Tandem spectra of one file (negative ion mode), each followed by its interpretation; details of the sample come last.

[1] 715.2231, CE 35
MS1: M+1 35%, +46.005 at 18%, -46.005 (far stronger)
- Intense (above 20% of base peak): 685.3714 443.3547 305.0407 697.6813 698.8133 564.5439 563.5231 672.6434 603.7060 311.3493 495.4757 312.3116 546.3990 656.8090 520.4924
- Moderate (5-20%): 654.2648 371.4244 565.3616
Ion formula probably C35H39O16-. This ion alone may not settle the call. Some main peaks are unassigned, so the spectrum may be mixed. tR 3054 s.

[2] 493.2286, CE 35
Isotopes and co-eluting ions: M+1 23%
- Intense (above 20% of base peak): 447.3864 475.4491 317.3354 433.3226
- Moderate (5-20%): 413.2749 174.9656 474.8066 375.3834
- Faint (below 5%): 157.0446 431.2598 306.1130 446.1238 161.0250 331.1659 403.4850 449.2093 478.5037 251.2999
Ion formula probably C22H37O12-. This scan alone may not settle the call. Some main peaks are unassigned, so the spectrum may be mixed. tR 3089 s.

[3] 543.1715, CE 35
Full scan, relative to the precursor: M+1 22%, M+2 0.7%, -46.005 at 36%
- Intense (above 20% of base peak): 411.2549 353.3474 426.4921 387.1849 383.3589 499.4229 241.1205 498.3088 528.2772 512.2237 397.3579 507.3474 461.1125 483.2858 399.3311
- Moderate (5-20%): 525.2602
Ion formula C24H31O14-; adduct and structure open. This ion alone may not settle the call. Some main peaks are unassigned, so the spectrum may be mixed. tR 3051 s.

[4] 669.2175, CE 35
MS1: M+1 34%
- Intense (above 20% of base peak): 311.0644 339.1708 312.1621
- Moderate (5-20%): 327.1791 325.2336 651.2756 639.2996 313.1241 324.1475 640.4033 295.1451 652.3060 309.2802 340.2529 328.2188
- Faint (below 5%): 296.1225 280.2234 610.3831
Ion formula C34H37O14-; adduct and structure open. This scan alone may not settle the call. tR 3077 s.

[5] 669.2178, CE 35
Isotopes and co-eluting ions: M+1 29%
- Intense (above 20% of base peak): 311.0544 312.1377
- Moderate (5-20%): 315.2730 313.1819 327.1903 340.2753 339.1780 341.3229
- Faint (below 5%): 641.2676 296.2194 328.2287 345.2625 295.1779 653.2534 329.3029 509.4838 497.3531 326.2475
Ion formula C34H37O14-; adduct and structure open. This scan alone may not settle the call. tR 3094 s.

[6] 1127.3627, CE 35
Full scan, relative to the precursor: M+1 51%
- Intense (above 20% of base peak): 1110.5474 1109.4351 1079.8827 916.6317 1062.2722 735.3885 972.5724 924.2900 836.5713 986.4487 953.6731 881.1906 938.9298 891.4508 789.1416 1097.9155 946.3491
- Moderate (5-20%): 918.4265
Ion formula probably C54H63O26-. This scan alone may not settle the call. Some main peaks are unassigned, so the spectrum may be mixed. tR 3074 s.

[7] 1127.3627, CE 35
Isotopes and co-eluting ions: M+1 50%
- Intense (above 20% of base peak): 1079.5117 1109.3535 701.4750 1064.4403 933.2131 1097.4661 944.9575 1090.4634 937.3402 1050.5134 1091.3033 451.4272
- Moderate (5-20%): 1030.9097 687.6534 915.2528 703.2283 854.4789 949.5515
Ion formula probably C54H63O26-. This scan alone may not settle the call. Some main peaks are unassigned, so the spectrum may be mixed. tR 3069 s.

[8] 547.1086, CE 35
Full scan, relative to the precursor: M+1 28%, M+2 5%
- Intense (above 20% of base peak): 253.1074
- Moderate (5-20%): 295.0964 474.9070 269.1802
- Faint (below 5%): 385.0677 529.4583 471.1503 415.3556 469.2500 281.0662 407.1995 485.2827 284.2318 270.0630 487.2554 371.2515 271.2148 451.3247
Ion C25H23O14-, likely [M-H]- of C25H24O14; structure open. This scan alone may not settle the call. (p = 0.92). tR 3062 s.
Annotated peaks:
  295.0964 = C18H15O4-
  253.1074 = C13H17O5-

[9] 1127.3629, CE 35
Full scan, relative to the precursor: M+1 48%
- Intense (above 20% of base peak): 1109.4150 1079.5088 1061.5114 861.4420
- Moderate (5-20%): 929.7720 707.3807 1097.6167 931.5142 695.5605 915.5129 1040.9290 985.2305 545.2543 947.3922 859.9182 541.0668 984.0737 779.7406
Ion formula probably C54H63O26-. This scan alone may not settle the call. Some main peaks are unassigned, so the spectrum may be mixed. tR 3072 s.

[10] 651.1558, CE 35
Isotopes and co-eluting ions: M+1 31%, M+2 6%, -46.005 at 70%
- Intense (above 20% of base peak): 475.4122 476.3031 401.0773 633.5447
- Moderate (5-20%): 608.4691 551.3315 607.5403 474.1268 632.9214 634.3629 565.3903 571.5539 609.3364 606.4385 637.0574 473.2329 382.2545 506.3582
Ion formula probably C29H31O17-. Some main peaks are unassigned, so the spectrum may be mixed. tR 3108 s.

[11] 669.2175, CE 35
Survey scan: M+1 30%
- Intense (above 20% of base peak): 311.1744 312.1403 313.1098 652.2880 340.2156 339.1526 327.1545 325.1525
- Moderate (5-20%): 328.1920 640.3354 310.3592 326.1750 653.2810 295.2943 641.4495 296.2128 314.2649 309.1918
Ion formula C34H37O14-; adduct and structure open. This scan alone may not settle the call. Some main peaks are unassigned, so the spectrum may be mixed. tR 3049 s.

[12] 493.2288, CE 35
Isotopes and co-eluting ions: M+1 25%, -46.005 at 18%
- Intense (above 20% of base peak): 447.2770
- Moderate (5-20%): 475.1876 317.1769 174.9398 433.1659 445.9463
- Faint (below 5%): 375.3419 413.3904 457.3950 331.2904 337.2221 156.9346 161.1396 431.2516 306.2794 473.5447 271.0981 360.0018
Ion formula probably C22H37O12-. This scan alone may not settle the call. Some main peaks are unassigned, so the spectrum may be mixed. tR 3087 s.

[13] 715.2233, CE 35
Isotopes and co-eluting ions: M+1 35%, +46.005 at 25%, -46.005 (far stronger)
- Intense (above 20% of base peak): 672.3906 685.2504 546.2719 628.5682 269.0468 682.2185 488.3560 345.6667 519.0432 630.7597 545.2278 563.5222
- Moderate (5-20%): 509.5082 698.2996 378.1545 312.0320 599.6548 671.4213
Ion formula probably C35H39O16-. This ion alone may not settle the call. Some main peaks are unassigned, so the spectrum may be mixed. tR 3052 s.

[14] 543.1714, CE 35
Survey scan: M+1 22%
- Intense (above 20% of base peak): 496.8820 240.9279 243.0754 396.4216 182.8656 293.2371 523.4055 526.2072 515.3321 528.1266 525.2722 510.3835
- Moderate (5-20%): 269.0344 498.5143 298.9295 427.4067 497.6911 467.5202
Ion formula probably C24H31O14-. This scan alone may not settle the call. Some main peaks are unassigned, so the spectrum may be mixed. tR 3096 s.

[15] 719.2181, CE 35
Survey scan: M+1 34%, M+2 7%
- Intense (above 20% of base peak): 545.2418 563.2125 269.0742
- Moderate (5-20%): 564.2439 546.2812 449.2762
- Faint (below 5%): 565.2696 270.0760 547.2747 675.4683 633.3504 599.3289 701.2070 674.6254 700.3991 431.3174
Ion formula probably C34H39O17-. This scan alone may not settle the call. tR 3116 s.

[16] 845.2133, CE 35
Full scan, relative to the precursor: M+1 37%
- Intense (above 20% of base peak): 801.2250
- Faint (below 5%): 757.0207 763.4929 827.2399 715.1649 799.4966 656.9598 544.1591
Ion formula probably C39H41O21-. (p = 0.76). tR 3091 s.
Annotated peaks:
  801.2250 = C38H41O19- (CO2 lost)

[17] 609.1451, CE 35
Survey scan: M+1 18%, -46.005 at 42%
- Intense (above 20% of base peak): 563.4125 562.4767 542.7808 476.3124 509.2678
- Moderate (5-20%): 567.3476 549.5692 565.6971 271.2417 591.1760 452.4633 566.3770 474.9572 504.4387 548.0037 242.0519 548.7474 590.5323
Ion formula probably C27H29O16-. This scan alone may not settle the call. Some main peaks are unassigned, so the spectrum may be mixed. tR 3094 s.

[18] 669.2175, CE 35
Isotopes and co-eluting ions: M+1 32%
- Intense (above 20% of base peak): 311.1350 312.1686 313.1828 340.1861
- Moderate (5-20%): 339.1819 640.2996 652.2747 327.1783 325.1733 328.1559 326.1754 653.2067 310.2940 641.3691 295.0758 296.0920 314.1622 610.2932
Ion formula C34H37O14-; adduct and structure open. This scan alone may not settle the call. tR 3082 s.

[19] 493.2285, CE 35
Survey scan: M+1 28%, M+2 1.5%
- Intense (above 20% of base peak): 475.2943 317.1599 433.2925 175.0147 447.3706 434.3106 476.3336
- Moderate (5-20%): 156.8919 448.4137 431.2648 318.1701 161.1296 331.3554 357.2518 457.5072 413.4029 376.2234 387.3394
Ion formula probably C22H37O12-. This scan alone may not settle the call. Some main peaks are unassigned, so the spectrum may be mixed. tR 3093 s.

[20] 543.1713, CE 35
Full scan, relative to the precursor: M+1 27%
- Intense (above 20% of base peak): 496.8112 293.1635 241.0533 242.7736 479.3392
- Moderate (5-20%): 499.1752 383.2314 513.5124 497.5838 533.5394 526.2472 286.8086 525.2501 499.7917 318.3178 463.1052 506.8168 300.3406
Ion formula probably C24H31O14-. This scan alone may not settle the call. Some main peaks are unassigned, so the spectrum may be mixed. tR 3098 s.

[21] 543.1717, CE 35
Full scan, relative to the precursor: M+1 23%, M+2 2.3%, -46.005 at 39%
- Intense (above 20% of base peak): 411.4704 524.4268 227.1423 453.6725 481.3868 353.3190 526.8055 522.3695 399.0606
Ion formula C24H31O14-; adduct and structure open. This ion alone may not settle the call. Some main peaks are unassigned, so the spectrum may be mixed. tR 3053 s.

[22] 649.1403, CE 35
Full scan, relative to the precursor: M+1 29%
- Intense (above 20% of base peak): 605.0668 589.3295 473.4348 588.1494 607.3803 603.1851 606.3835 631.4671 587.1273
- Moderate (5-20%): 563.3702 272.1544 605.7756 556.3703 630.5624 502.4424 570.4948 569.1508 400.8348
Ion formula probably C29H29O17-. Some main peaks are unassigned, so the spectrum may be mixed. tR 3109 s.

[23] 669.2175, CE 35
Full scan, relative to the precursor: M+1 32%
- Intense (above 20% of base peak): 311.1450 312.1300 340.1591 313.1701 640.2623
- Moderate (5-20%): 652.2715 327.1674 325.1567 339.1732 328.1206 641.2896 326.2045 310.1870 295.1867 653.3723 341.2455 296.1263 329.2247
Ion formula C34H37O14-; adduct and structure open. This scan alone may not settle the call. Some main peaks are unassigned, so the spectrum may be mixed. tR 3079 s.

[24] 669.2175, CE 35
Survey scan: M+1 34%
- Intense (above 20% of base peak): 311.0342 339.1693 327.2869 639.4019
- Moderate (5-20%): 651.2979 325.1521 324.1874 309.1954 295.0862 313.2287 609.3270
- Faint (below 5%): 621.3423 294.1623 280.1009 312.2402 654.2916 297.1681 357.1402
Ion formula C34H37O14-; adduct and structure open. This scan alone may not settle the call. tR 3075 s.

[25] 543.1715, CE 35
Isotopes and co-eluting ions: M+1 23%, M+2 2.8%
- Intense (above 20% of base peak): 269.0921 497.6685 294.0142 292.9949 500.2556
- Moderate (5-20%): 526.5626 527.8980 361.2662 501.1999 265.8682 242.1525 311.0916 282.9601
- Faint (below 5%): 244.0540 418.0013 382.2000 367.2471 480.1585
Ion formula probably C24H31O14-. This scan alone may not settle the call. Some main peaks are unassigned, so the spectrum may be mixed. tR 3101 s.

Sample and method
Listed for the study as a whole: Petroselinum crispum, blank sample
Mass spectrometer: LTQ-FT (Thermo Fisher Scientific)
This injection: organism: Petroselinum crispum; tissue: root; treatment: cultivation shelf grown; cultivar: Paramount
Data set: LC-MS analysis of parsley
